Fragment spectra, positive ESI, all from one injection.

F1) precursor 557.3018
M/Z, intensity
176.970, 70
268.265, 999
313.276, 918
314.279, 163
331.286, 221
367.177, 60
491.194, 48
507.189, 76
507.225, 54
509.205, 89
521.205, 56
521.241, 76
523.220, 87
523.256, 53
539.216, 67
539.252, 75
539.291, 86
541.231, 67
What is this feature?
Tentative composition C25H49O11S+. Observed at 674 s.

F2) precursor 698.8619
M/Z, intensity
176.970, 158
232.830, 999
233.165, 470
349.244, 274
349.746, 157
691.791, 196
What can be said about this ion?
Reads as inorganic or metal-containing ion. Estimated probability 0.65. Observed at 870 s.

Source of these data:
Listed for the study as a whole: Synechococcus, environmental samples
Instrument: solariX
Preparation in this study: Solid-phase extraction of DOM (PPL), LC-MS/MS in positive mode on a solariX instrument.
Material: marine dissolved organic matter extract
Method: positive mode MS2, solariX
Data set: DOM Interlab-LCMS 2021- Lab 023
Tags: DOM, Interlab Study
